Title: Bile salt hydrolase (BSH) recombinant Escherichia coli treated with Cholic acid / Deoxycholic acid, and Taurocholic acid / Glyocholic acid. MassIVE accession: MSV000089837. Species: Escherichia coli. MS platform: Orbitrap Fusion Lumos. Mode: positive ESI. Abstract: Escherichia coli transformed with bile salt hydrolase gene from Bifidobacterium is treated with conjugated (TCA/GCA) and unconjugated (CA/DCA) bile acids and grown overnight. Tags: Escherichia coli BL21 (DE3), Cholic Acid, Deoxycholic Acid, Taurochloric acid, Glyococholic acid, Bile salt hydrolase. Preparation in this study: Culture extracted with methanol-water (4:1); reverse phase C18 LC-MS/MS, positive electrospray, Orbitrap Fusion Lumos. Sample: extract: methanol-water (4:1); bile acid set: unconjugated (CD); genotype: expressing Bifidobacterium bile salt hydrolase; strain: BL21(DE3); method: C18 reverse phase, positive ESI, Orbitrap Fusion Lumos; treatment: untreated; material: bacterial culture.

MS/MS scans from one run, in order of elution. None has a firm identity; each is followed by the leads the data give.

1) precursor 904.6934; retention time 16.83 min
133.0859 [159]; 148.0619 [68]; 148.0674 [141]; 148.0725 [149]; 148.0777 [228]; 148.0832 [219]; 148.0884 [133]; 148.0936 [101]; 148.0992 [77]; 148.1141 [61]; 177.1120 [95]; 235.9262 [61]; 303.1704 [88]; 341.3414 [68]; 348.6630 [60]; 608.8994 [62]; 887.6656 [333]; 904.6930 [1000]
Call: Best ion formula, uncertain: C46H98NO15+. This spectrum alone may not be enough to confirm it.

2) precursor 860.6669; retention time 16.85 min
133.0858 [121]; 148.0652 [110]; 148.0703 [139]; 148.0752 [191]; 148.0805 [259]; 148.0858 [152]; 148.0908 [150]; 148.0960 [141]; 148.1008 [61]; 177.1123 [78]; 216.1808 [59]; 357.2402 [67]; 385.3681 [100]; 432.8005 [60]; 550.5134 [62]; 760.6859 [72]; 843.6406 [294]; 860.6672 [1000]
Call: Precursor loses NH3 to 843.6406. Fragments with one fitting formula: 133.0858 C6H13O3+. Commonly read as 133.0858 (polyethylene glycol unit), though other structures fit.

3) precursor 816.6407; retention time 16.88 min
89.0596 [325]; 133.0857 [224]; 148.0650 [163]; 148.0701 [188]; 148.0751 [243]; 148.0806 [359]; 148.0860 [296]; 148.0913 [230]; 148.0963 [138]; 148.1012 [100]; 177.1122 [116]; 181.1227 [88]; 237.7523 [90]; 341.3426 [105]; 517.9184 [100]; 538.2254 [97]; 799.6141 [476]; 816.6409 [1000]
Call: Best ion formula, uncertain: C42H90NO13+.

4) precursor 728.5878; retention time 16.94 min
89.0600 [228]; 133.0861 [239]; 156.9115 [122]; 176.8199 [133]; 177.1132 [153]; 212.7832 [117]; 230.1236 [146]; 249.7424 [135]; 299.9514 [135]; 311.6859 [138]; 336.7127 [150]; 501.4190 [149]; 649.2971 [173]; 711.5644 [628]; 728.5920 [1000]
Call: Fragments with one fitting formula: 133.0861 C6H13O3+, 89.0600 C4H9O2+. Commonly read as 133.0861 (polyethylene glycol unit), 89.0600 (polyethylene glycol unit), though other structures fit.

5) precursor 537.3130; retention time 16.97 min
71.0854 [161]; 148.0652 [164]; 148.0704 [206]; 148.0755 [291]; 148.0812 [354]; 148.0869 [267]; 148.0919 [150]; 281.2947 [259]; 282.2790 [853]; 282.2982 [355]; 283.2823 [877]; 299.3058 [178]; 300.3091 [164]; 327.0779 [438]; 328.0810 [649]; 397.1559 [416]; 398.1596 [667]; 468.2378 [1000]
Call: Best ion formula, uncertain: C33H46O4P+. This scan alone may not settle the call. Some main peaks are unassigned, so the spectrum may be mixed.

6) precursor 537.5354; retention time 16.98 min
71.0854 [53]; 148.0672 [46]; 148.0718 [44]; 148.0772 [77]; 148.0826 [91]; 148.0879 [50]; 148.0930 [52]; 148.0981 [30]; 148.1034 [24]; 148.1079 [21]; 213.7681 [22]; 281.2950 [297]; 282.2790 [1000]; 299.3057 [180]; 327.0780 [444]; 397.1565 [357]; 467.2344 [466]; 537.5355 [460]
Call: Likely formula C34H68N2O2 ([M+H]+, ion C34H69N2O2+). Class: Fatty Acyls.
Fragment ions: 537.5355 C34H69N2O2+ precursor; 299.3057 C18H39N2O+; 282.2790 C18H36NO+; 281.2950 C18H37N2+; 71.0854 C5H11+
Ranked candidates for C34H68N2O2 [M+H]+: N-[2-(hexadecanoylamino)ethyl]hexadecanamide, CCCCCCCCCCCCCCCC(=O)NCCNC(=O)CCCCCCCCCCCCCCC, p=0.33; 2-hexyl-N-[2-(2-hexyldecanoylamino)ethyl]decanamide, CCCCCCCCC(CCCCCC)C(=O)NCCNC(=O)C(CCCCCC)CCCCCCCC, p=0.07; something else, p=0.60

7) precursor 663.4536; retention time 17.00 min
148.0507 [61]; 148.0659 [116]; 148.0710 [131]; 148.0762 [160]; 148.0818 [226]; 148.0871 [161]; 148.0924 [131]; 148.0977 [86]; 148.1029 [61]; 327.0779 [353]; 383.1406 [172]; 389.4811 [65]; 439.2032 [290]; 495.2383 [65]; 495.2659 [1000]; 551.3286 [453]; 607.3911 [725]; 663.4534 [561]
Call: Likely formula C42H63O4P ([M+H]+, ion C42H64O4P+). This scan alone may not settle the call.
Fragment ions: 663.4534 C42H64O4P+ precursor; 607.3911 C38H56O4P+ (C4H8 lost); 551.3286 C34H48O4P+; 495.2659 C30H40O4P+; 439.2032 C26H32O4P+; 383.1406 C22H24O4P+; 327.0779 C18H16O4P+
Ranked candidates for C42H63O4P [M+H]+: Tris(2,4-di-tert-butylphenyl)phosphate, CC(C)(C)c1ccc(OP(=O)(Oc2ccc(C(C)(C)C)cc2C(C)(C)C)Oc2ccc(C(C)(C)C)cc2C(C)(C)C)c(C(C)(C)C)c1, p=0.30; something else, p=0.70

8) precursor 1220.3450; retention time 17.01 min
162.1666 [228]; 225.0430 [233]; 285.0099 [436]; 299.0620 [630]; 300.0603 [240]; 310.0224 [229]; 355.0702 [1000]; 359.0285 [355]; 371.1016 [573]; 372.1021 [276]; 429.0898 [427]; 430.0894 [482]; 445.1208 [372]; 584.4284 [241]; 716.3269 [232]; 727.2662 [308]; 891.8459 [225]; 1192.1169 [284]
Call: Likely siloxane background ion. This scan alone may not settle the call.

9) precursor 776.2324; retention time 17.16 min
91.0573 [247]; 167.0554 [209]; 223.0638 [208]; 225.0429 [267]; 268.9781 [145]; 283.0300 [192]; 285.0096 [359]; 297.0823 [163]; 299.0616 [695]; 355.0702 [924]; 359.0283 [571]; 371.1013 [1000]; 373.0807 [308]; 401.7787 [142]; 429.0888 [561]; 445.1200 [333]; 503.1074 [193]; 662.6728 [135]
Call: Likely siloxane background ion.

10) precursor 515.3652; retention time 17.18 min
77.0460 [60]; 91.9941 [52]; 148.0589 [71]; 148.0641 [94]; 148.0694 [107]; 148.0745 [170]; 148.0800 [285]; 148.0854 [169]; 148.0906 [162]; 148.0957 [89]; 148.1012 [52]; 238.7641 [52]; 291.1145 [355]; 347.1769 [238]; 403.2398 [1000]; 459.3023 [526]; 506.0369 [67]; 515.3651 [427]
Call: Tentatively Irgafos 38, CCOP(Oc1c(C)cc(C(C)(C)C)cc1C(C)(C)C)Oc1c(C)cc(C(C)(C)C)cc1C(C)(C)C or a related isomer (C32H51O3P, [M+H]+). Class: Benzene and substituted derivatives.
Fragment ions: 515.3651 C32H52O3P+ precursor; 459.3023 C28H44O3P+ (C4H8 lost); 403.2398 C24H36O3P+; 347.1769 C20H28O3P+; 291.1145 C16H20O3P+
Ranked candidates for C32H51O3P [M+H]+: Irgafos 38, CCOP(Oc1c(C)cc(C(C)(C)C)cc1C(C)(C)C)Oc1c(C)cc(C(C)(C)C)cc1C(C)(C)C, p=0.11; CCCCOP(Oc1ccc(C(C)(C)C)cc1C(C)(C)C)Oc1ccc(C(C)(C)C)cc1C(C)(C)C (in silico), p=0.03; something else, p=0.86

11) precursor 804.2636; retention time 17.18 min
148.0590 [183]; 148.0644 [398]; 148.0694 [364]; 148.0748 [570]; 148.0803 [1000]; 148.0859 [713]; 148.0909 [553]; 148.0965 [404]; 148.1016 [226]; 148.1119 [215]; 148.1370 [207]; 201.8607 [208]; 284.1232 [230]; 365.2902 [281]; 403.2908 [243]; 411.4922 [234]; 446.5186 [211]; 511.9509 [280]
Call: Fragments with one fitting formula: 148.1119 C10H14N+.

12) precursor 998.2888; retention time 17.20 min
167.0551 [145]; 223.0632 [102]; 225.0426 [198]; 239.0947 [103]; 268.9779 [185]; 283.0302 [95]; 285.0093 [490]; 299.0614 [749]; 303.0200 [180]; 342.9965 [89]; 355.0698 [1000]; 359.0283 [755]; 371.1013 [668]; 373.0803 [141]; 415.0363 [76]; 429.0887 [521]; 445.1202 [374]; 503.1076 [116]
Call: Likely siloxane background ion.

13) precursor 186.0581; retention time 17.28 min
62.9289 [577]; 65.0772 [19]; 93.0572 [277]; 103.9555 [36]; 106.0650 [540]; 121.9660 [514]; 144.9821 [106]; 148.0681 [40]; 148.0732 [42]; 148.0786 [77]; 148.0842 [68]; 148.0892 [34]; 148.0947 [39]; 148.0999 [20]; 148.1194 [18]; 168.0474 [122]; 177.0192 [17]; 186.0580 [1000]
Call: Likely metal adduct ion.

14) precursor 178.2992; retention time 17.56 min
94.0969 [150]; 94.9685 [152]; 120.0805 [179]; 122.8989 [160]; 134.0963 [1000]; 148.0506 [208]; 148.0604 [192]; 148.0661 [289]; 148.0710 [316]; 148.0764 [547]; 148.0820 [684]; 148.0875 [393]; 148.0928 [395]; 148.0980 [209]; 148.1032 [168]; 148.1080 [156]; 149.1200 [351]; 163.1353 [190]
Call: No annotation.

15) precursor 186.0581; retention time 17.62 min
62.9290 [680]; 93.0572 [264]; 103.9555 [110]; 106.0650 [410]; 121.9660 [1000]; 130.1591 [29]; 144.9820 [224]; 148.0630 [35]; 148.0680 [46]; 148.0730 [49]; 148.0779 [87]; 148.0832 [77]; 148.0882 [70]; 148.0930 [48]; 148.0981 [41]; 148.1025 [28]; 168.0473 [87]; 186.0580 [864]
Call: Likely metal adduct ion.
